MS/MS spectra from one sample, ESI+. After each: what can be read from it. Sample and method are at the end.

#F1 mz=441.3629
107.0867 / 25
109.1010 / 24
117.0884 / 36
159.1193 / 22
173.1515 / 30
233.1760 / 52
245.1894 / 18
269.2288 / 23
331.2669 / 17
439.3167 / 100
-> Fragments with one fitting formula: 109.1010 C8H13+. Formula: undetermined. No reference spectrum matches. tR 7.9 min.

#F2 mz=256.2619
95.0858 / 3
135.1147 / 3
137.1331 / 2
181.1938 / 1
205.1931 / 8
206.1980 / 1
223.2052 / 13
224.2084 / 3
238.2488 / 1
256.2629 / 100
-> Ion formula probably C16H34NO+. A better scan would help confirm this. tR 7.9 min.

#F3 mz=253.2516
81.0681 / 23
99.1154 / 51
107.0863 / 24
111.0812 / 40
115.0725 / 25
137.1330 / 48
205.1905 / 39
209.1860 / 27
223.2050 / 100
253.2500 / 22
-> Assigned ions: 223.2050 C15H27O+, 99.1154 C7H15+. Ion formula probably C17H33O+. Confidence 0.81. tR 7.9 min.
Ranked candidates for C17H32O [M+H]+: heptadec-10-en-2-one, CCCCCCC=CCCCCCCCC(C)=O 0.14; 1-ethoxy-4-(4-propylcyclohexyl)cyclohexane, CCCC1CCC(C2CCC(OCC)CC2)CC1 0.09; 9-Cycloheptadecen-1-ol, OC1CCCCCCCC=CCCCCCCC1 0.07; other 0.70

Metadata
Species: Homo sapiens
Mass spectrometer: maXis
Preparation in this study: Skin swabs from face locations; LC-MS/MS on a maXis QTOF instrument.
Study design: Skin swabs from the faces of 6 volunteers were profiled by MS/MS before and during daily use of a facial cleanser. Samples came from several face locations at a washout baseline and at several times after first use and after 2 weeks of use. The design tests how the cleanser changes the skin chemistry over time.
This injection: material: facial skin swab; treatment: Colgate facial cleanser; time: day 14, 4 hours after use
Data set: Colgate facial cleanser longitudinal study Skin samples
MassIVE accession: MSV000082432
